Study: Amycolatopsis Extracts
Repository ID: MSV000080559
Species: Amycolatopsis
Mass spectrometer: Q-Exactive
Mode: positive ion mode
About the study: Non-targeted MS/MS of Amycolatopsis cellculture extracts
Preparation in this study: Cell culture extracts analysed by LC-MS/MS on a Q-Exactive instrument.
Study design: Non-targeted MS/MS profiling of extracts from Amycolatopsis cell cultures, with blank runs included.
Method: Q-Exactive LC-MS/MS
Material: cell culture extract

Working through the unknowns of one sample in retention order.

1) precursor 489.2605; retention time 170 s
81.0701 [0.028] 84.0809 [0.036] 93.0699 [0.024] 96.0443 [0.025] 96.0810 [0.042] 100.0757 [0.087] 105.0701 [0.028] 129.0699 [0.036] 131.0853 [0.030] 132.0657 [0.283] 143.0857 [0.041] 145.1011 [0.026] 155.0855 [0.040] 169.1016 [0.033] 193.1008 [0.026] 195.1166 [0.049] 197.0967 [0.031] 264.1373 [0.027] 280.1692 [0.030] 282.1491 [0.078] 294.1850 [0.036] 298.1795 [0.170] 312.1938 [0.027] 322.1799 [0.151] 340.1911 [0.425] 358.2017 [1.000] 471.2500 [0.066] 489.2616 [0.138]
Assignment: Composition C26H37N2O7+; not identified further. Class: Organooxygen compounds. (p = 0.99).
Structure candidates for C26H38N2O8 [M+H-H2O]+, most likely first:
  Macrotermycin D, CC1CNC(=O)C2C3C=CC(C)(O)C(OC4OCC(O)C(O)C4N)C=CC=CC3C=CC2C(O)C1O (0.24)
  Macrotermycin C, CC1CNC(=O)C=CC=CC(C)(O)C(OC2OCC(O)C(O)C2N)C=CC=CC=CC=CC(O)C1O (0.08)
  other (0.68)
Assigned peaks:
  96.0810 C6H10N+
  100.0757 C5H10NO+
  132.0657 C5H10NO3+
  143.0857 C11H11+
  195.1166 C15H15+
  282.1491 C18H20NO2+
  298.1795 C19H24NO2+
  322.1799 C21H24NO2+
  340.1911 C21H26NO3+
  358.2017 C21H28NO4+
  471.2500 C26H35N2O6+ (loss of H2O)
  489.2616 C26H37N2O7+ precursor

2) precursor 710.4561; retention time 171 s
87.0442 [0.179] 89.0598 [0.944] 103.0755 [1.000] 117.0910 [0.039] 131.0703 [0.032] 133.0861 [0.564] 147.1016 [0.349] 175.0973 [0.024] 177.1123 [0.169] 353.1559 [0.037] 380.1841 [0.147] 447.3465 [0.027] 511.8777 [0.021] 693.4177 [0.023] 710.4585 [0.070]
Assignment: [M+NH4]+ of C31H64O16; best candidate, uncertain: COCCOCCOCCOCCOCCOCCOCCOCCOCCOCCOCCOCCOCCOCCOCCO. (p = 0.62).
Structure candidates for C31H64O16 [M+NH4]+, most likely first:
  COCCOCCOCCOCCOCCOCCOCCOCCOCCOCCOCCOCCOCCOCCOCCO (0.62)
  other (0.38)
Assigned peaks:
  87.0442 C4H7O2+
  89.0598 C4H9O2+
  103.0755 C5H11O2+
  133.0861 C6H13O3+
  147.1016 C7H15O3+
  177.1123 C8H17O4+
  710.4585 C31H68NO16+ precursor

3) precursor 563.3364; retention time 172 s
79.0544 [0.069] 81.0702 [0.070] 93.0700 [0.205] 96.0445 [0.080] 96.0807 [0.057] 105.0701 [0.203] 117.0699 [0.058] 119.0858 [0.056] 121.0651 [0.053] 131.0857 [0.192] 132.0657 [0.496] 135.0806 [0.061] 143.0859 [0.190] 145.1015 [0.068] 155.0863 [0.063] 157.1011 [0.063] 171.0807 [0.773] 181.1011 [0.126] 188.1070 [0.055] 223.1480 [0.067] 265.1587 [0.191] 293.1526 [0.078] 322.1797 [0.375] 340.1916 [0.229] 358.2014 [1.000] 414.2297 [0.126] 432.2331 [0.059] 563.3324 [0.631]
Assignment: By mass alone: 157.1011 C12H13+, 155.0863 C12H11+, 145.1015 C11H13+, 143.0859 C11H11+, 132.0657 C5H10NO3+, 131.0857 C10H11+, 121.0651 C8H9O+, 119.0858 C9H11+, 117.0699 C9H9+, 105.0701 C8H9+, 96.0807 C6H10N+, 93.0700 C7H9+, 81.0702 C6H9+, 79.0544 C6H7+.

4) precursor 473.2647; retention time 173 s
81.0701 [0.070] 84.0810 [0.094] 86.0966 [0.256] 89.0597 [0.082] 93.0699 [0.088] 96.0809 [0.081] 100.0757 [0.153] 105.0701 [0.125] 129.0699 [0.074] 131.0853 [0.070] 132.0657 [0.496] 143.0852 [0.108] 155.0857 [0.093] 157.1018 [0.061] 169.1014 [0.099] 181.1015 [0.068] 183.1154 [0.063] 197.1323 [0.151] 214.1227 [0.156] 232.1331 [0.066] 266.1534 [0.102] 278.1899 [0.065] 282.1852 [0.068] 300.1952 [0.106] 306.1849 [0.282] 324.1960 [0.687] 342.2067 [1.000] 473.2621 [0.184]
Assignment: Likely formula C26H36N2O6 ([M+H]+, ion C26H37N2O6+). (p = 0.80).
Structure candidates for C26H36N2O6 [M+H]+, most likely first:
  Macrotermycin A, CC1C=CC=CC=CC=CC=CC(OC2OCC(O)C(O)C2N)C(C)(O)C=CC=CC(=O)NC1 (0.10)
  Macrotermycin B, CC1C=CC=CC2C=CC3C=CC(OC4OCC(O)C(O)C4N)C4(C)OC(CC(=O)NC1)C2C34 (0.08)
  other (0.82)
Assigned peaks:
  81.0701 C6H9+
  84.0810 C5H10N+
  86.0966 C5H12N+
  93.0699 C7H9+
  96.0809 C6H10N+
  100.0757 C5H10NO+
  105.0701 C8H9+
  129.0699 C10H9+
  131.0853 C10H11+
  132.0657 C5H10NO3+
  143.0852 C11H11+
  155.0857 C12H11+
  157.1018 C12H13+
  169.1014 C13H13+
  181.1015 C14H13+
  197.1323 C15H17+
  214.1227 C14H16NO+
  232.1331 C14H18NO2+
  266.1534 C18H20NO+
  278.1899 C20H24N+
  282.1852 C19H24NO+
  300.1952 C19H26NO2+
  306.1849 C21H24NO+
  324.1960 C21H26NO2+
  342.2067 C21H28NO3+
  473.2621 C26H37N2O6+ precursor

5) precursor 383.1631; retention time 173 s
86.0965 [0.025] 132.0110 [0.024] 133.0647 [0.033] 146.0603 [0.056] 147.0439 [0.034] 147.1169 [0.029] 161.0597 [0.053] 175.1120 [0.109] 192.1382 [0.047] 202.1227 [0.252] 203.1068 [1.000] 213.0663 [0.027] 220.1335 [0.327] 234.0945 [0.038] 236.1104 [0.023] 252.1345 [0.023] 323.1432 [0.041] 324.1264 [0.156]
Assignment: Best ion formula, uncertain: C21H28KO4+. Another ion of the same compound would help confirm this. (p = 0.88).
Assigned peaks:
  161.0597 C10H9O2+
  175.1120 C12H15O+
  203.1068 C13H15O2+

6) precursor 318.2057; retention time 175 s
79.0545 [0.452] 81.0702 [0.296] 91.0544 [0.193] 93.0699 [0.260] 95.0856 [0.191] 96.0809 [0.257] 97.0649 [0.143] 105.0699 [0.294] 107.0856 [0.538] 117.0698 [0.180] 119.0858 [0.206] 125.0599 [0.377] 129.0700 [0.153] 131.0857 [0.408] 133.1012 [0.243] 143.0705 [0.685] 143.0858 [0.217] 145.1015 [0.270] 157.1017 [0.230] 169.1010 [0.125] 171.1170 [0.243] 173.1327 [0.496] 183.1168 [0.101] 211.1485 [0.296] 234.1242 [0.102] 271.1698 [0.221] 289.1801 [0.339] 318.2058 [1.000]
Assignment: Candidate ion formulas, none certain: C19H28NO3+ (score 0.62, explains 100%). Top candidate: [M+H]+ of C19H27NO3. Under C19H28NO3+: assigned ions: 289.1801 C18H25O3+, 271.1698 C18H23O2+, 211.1485 C16H19+, 183.1168 C14H15+, 173.1327 C13H17+, 171.1170 C13H15+, 169.1010 C13H13+, 157.1017 C12H13+, 145.1015 C11H13+, 143.0858 C11H11+, 143.0705 C7H11O3+, 133.1012 C10H13+, 131.0857 C10H11+, 129.0700 C10H9+, 125.0599 C7H9O2+, 119.0858 C9H11+, 117.0698 C9H9+, 107.0856 C8H11+, 105.0699 C8H9+, 97.0649 C6H9O+, 96.0809 C6H10N+, 95.0856 C7H11+, 93.0699 C7H9+, 91.0544 C7H7+, 81.0702 C6H9+, 79.0545 C6H7+.

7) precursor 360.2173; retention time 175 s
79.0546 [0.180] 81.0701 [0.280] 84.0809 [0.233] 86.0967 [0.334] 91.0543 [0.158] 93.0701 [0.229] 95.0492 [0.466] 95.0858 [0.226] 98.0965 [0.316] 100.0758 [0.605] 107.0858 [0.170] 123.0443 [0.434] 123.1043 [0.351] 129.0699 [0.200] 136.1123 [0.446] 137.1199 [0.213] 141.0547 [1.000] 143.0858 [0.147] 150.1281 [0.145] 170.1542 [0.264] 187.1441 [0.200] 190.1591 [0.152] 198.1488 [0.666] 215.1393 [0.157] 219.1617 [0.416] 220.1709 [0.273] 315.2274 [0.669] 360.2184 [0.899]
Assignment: Best ion formula, uncertain: C21H30NO4+. (p = 0.84).
Assigned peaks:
  79.0546 C6H7+
  81.0701 C6H9+
  84.0809 C5H10N+
  86.0967 C5H12N+
  91.0543 C7H7+
  93.0701 C7H9+
  95.0492 C6H7O+
  95.0858 C7H11+
  98.0965 C6H12N+
  100.0758 C5H10NO+
  107.0858 C8H11+
  123.0443 C7H7O2+
  129.0699 C10H9+
  136.1123 C9H14N+
  141.0547 C7H9O3+
  143.0858 C11H11+
  150.1281 C10H16N+
  170.1542 C10H20NO+
  190.1591 C13H20N+
  198.1488 C11H20NO2+
  219.1617 C14H21NO+•
  220.1709 C14H22NO+
  360.2184 C21H30NO4+ precursor

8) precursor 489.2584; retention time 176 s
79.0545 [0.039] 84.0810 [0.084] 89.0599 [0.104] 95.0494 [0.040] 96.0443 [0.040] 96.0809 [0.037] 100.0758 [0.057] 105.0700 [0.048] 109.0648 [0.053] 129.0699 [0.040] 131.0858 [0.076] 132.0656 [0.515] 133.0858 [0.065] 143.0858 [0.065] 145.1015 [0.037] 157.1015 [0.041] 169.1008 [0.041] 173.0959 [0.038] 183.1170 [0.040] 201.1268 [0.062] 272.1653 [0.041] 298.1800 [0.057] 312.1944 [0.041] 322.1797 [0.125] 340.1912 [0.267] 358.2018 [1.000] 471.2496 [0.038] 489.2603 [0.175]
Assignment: Composition C26H37N2O7+; not identified further. Class: Organooxygen compounds. (p = 0.99).
Structure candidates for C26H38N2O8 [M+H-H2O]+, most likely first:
  Macrotermycin D, CC1CNC(=O)C2C3C=CC(C)(O)C(OC4OCC(O)C(O)C4N)C=CC=CC3C=CC2C(O)C1O (0.24)
  Macrotermycin C, CC1CNC(=O)C=CC=CC(C)(O)C(OC2OCC(O)C(O)C2N)C=CC=CC=CC=CC(O)C1O (0.08)
  other (0.68)
Assigned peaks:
  84.0810 C5H10N+
  95.0494 C6H7O+
  100.0758 C5H10NO+
  105.0700 C8H9+
  109.0648 C7H9O+
  131.0858 C10H11+
  132.0656 C5H10NO3+
  143.0858 C11H11+
  157.1015 C12H13+
  169.1008 C13H13+
  201.1268 C14H17O+
  272.1653 C17H22NO2+
  298.1800 C19H24NO2+
  322.1797 C21H24NO2+
  340.1912 C21H26NO3+
  358.2018 C21H28NO4+
  489.2603 C26H37N2O7+ precursor

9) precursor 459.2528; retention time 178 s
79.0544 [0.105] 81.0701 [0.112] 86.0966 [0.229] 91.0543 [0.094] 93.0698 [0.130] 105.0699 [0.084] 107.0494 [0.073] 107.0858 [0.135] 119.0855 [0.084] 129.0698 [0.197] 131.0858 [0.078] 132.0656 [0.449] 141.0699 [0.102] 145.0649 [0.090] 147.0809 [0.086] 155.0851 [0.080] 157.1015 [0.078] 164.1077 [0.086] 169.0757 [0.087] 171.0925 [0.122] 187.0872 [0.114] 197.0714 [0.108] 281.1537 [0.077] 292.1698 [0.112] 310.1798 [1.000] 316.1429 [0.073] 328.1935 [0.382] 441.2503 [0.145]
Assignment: By mass alone: 164.1077 C10H14NO+, 157.1015 C12H13+, 155.0851 C12H11+, 141.0699 C11H9+, 132.0656 C5H10NO3+, 131.0858 C10H11+, 129.0698 C10H9+, 119.0855 C9H11+, 107.0858 C8H11+, 107.0494 C7H7O+, 105.0699 C8H9+, 93.0698 C7H9+, 91.0543 C7H7+, 86.0966 C5H12N+, 81.0701 C6H9+, 79.0544 C6H7+. Commonly read as 86.0966 (leucine or isoleucine immonium), though other structures fit. Candidate ion formulas, none certain: C22H39N2O6S+ (score 0.20, explains 95%).

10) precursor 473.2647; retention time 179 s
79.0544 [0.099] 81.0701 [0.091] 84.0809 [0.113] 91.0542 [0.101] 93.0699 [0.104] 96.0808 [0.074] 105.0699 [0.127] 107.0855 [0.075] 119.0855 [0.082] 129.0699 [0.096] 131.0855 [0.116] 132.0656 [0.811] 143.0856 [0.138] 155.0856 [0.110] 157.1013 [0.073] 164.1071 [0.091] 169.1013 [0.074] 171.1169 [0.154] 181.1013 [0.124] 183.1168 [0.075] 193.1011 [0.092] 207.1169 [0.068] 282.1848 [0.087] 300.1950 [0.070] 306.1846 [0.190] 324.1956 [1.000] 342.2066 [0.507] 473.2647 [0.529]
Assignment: Likely formula C26H36N2O6 ([M+H]+, ion C26H37N2O6+). (p = 0.81).
Structure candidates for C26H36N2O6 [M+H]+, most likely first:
  Macrotermycin A, CC1C=CC=CC=CC=CC=CC(OC2OCC(O)C(O)C2N)C(C)(O)C=CC=CC(=O)NC1 (0.10)
  Macrotermycin B, CC1C=CC=CC2C=CC3C=CC(OC4OCC(O)C(O)C4N)C4(C)OC(CC(=O)NC1)C2C34 (0.08)
  other (0.82)
Assigned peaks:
  79.0544 C6H7+
  81.0701 C6H9+
  84.0809 C5H10N+
  91.0542 C7H7+
  93.0699 C7H9+
  96.0808 C6H10N+
  105.0699 C8H9+
  107.0855 C8H11+
  119.0855 C9H11+
  129.0699 C10H9+
  131.0855 C10H11+
  132.0656 C5H10NO3+
  143.0856 C11H11+
  155.0856 C12H11+
  157.1013 C12H13+
  164.1071 C10H14NO+
  169.1013 C13H13+
  171.1169 C13H15+
  181.1013 C14H13+
  183.1168 C14H15+
  193.1011 C15H13+
  207.1169 C16H15+
  282.1848 C19H24NO+
  300.1950 C19H26NO2+
  306.1846 C21H24NO+
  324.1956 C21H26NO2+
  342.2066 C21H28NO3+
  473.2647 C26H37N2O6+ precursor

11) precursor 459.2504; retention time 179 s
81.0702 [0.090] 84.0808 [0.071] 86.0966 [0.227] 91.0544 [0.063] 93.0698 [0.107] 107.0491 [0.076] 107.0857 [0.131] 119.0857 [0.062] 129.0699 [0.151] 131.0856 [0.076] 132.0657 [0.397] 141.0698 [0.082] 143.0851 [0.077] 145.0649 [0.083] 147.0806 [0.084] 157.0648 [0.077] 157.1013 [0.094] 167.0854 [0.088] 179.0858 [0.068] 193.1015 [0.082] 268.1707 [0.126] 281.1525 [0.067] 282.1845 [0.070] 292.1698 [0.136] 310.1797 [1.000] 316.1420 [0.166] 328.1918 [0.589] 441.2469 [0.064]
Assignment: Best ion formula, uncertain: C25H35N2O6+. (p = 0.79).
Assigned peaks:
  81.0702 C6H9+
  84.0808 C5H10N+
  86.0966 C5H12N+
  91.0544 C7H7+
  93.0698 C7H9+
  107.0491 C7H7O+
  107.0857 C8H11+
  119.0857 C9H11+
  129.0699 C10H9+
  131.0856 C10H11+
  132.0657 C5H10NO3+
  141.0698 C11H9+
  143.0851 C11H11+
  145.0649 C10H9O+
  147.0806 C10H11O+
  157.0648 C11H9O+
  157.1013 C12H13+
  167.0854 C13H11+
  179.0858 C14H11+
  193.1015 C15H13+
  268.1707 C18H22NO+
  281.1525 C19H21O2+
  282.1845 C19H24NO+
  292.1698 C20H22NO+
  310.1797 C20H24NO2+
  316.1420 C17H20N2O4+•
  328.1918 C20H26NO3+

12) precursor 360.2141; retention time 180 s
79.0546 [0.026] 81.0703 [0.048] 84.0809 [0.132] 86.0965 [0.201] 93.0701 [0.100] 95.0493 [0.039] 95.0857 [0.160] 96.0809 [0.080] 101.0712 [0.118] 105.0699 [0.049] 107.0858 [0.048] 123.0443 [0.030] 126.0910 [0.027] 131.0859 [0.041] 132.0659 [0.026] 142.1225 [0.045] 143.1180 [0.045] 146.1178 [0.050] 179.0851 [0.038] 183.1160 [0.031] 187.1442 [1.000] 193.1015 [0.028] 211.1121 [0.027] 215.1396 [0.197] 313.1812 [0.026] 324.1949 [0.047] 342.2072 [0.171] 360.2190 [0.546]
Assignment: By mass alone: 101.0712 C4H9N2O+, 96.0809 C6H10N+, 95.0857 C7H11+, 93.0701 C7H9+, 86.0965 C5H12N+, 84.0809 C5H10N+. Commonly read as 86.0965 (leucine or isoleucine immonium), though other structures fit. Candidate ion formulas, none certain: C16H30N3O6+ (score 0.25, explains 87%).

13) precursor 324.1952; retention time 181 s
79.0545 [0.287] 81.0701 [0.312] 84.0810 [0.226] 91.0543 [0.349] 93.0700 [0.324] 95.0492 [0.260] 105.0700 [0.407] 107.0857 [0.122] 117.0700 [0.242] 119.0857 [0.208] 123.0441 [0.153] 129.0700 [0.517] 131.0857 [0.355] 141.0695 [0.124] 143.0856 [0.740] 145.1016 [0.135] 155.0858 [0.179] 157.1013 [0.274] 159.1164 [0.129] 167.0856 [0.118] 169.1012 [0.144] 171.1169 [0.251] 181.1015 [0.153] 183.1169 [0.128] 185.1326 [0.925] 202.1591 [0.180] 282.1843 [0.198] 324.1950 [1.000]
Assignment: Best ion formula, uncertain: C21H26NO2+. (p = 0.77).
Assigned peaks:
  79.0545 C6H7+
  81.0701 C6H9+
  84.0810 C5H10N+
  91.0543 C7H7+
  93.0700 C7H9+
  95.0492 C6H7O+
  105.0700 C8H9+
  107.0857 C8H11+
  117.0700 C9H9+
  119.0857 C9H11+
  123.0441 C7H7O2+
  129.0700 C10H9+
  131.0857 C10H11+
  141.0695 C11H9+
  143.0856 C11H11+
  145.1016 C11H13+
  155.0858 C12H11+
  157.1013 C12H13+
  159.1164 C12H15+
  167.0856 C13H11+
  169.1012 C13H13+
  171.1169 C13H15+
  181.1015 C14H13+
  183.1169 C14H15+
  185.1326 C14H17+
  202.1591 C14H20N+
  282.1843 C19H24NO+ (loss of C2H2O)
  324.1950 C21H26NO2+ precursor

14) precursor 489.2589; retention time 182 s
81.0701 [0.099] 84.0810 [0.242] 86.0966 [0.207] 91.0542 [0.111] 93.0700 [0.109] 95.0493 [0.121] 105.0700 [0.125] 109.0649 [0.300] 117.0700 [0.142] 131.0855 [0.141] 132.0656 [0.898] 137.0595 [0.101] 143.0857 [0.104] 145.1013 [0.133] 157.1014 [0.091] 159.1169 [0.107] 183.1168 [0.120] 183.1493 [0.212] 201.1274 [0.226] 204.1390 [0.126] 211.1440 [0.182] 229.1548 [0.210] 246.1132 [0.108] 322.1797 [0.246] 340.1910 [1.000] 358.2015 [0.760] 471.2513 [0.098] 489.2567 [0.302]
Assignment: Composition C26H37N2O7+; not identified further. Class: Organooxygen compounds. (p = 0.99).
Structure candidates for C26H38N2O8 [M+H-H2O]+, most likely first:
  Macrotermycin D, CC1CNC(=O)C2C3C=CC(C)(O)C(OC4OCC(O)C(O)C4N)C=CC=CC3C=CC2C(O)C1O (0.24)
  Macrotermycin C, CC1CNC(=O)C=CC=CC(C)(O)C(OC2OCC(O)C(O)C2N)C=CC=CC=CC=CC(O)C1O (0.08)
  other (0.68)
Assigned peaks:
  81.0701 C6H9+
  84.0810 C5H10N+
  86.0966 C5H12N+
  91.0542 C7H7+
  93.0700 C7H9+
  95.0493 C6H7O+
  105.0700 C8H9+
  109.0649 C7H9O+
  117.0700 C9H9+
  131.0855 C10H11+
  132.0656 C5H10NO3+
  137.0595 C8H9O2+
  143.0857 C11H11+
  145.1013 C11H13+
  157.1014 C12H13+
  159.1169 C12H15+
  183.1168 C14H15+
  183.1493 C10H19N2O+
  201.1274 C14H17O+
  204.1390 C13H18NO+
  211.1440 C11H19N2O2+
  229.1548 C11H21N2O3+
  246.1132 C14H16NO3+
  322.1797 C21H24NO2+
  340.1910 C21H26NO3+
  358.2015 C21H28NO4+
  471.2513 C26H35N2O6+ (loss of H2O)
  489.2567 C26H37N2O7+ precursor

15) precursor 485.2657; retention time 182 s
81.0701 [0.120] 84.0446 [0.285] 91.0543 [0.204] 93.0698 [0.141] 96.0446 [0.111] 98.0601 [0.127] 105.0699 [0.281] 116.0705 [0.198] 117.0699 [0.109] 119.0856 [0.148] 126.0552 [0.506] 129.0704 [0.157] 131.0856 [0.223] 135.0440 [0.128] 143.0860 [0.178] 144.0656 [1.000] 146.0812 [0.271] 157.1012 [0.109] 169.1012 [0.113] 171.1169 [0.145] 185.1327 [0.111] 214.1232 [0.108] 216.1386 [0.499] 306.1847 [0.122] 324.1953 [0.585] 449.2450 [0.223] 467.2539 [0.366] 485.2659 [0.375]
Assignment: Likely formula C27H36N2O6 ([M+H]+, ion C27H37N2O6+). (p = 0.84).
Assigned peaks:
  81.0701 C6H9+
  84.0446 C4H6NO+
  91.0543 C7H7+
  93.0698 C7H9+
  96.0446 C5H6NO+
  98.0601 C5H8NO+
  105.0699 C8H9+
  116.0705 C5H10NO2+
  117.0699 C9H9+
  119.0856 C9H11+
  126.0552 C6H8NO2+
  129.0704 C10H9+
  131.0856 C10H11+
  135.0440 C8H7O2+
  143.0860 C11H11+
  144.0656 C6H10NO3+
  146.0812 C6H12NO3+
  157.1012 C12H13+
  169.1012 C13H13+
  171.1169 C13H15+
  185.1327 C14H17+
  214.1232 C14H16NO+
  216.1386 C14H18NO+
  306.1847 C21H24NO+
  324.1953 C21H26NO2+
  449.2450 C27H33N2O4+ (loss of 2 H2O)
  467.2539 C27H35N2O5+ (loss of H2O)
  485.2659 C27H37N2O6+ precursor

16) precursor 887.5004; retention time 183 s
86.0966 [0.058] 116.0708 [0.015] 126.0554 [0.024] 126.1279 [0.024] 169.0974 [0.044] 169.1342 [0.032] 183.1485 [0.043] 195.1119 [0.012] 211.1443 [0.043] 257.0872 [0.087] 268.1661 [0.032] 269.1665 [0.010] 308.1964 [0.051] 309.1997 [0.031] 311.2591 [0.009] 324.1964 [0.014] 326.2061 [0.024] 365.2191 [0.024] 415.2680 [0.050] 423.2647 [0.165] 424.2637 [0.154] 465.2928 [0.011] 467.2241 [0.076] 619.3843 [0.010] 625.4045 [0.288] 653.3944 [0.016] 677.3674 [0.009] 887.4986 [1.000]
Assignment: By mass alone: 169.1342 C9H17N2O+, 126.1279 C8H16N+, 126.0554 C6H8NO2+, 116.0708 C5H10NO2+, 86.0966 C5H12N+. Commonly read as 86.0966 (leucine or isoleucine immonium), though other structures fit.

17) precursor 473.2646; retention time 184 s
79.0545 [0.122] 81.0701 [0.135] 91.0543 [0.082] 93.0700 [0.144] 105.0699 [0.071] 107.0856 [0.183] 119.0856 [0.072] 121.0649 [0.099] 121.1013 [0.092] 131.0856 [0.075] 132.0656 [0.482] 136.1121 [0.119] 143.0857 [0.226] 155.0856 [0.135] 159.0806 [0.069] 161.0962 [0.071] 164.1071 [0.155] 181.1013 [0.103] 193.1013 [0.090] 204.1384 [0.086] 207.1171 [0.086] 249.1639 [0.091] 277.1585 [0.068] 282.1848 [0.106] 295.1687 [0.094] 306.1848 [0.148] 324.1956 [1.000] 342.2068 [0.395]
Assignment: Likely formula C26H36N2O6 ([M+H]+, ion C26H37N2O6+). (p = 0.79).
Structure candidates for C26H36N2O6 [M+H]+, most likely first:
  Macrotermycin A, CC1C=CC=CC=CC=CC=CC(OC2OCC(O)C(O)C2N)C(C)(O)C=CC=CC(=O)NC1 (0.10)
  Macrotermycin B, CC1C=CC=CC2C=CC3C=CC(OC4OCC(O)C(O)C4N)C4(C)OC(CC(=O)NC1)C2C34 (0.08)
  other (0.82)
Assigned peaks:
  79.0545 C6H7+
  81.0701 C6H9+
  91.0543 C7H7+
  93.0700 C7H9+
  105.0699 C8H9+
  107.0856 C8H11+
  119.0856 C9H11+
  121.0649 C8H9O+
  121.1013 C9H13+
  131.0856 C10H11+
  132.0656 C5H10NO3+
  136.1121 C9H14N+
  143.0857 C11H11+
  155.0856 C12H11+
  159.0806 C11H11O+
  161.0962 C11H13O+
  164.1071 C10H14NO+
  181.1013 C14H13+
  193.1013 C15H13+
  204.1384 C13H18NO+
  207.1171 C16H15+
  249.1639 C19H21+
  277.1585 C20H21O+
  282.1848 C19H24NO+
  295.1687 C20H23O2+
  306.1848 C21H24NO+
  324.1956 C21H26NO2+
  342.2068 C21H28NO3+

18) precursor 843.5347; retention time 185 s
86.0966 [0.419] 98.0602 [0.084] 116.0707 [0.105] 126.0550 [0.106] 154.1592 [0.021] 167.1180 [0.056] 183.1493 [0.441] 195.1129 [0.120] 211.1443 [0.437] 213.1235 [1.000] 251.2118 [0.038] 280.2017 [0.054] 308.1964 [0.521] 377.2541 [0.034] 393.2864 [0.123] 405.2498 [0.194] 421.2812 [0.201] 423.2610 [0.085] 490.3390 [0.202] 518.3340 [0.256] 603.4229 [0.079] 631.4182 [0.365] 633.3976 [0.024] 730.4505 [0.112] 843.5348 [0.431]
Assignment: Best ion formula, uncertain: C43H71N8O9+. (p = 0.51).
Assigned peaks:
  86.0966 C5H12N+
  98.0602 C5H8NO+
  116.0707 C5H10NO2+
  126.0550 C6H8NO2+
  167.1180 C9H15N2O+
  183.1493 C10H19N2O+
  195.1129 C10H15N2O2+
  211.1443 C11H19N2O2+
  213.1235 C10H17N2O3+
  280.2017 C15H26N3O2+
  308.1964 C16H26N3O3+
  730.4505 C37H60N7O8+
  843.5348 C43H71N8O9+ precursor

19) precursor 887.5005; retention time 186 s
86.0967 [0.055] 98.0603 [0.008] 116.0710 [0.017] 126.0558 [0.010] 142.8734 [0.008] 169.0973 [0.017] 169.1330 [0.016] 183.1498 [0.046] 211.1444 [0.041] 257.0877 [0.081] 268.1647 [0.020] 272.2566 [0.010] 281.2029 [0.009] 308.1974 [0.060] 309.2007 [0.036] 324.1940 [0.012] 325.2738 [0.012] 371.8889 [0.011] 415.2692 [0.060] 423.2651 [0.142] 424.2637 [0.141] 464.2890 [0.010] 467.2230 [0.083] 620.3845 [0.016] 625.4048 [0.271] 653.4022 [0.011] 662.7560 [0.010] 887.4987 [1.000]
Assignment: By mass alone: 116.0710 C5H10NO2+, 86.0967 C5H12N+. Commonly read as 86.0967 (leucine or isoleucine immonium), though other structures fit.
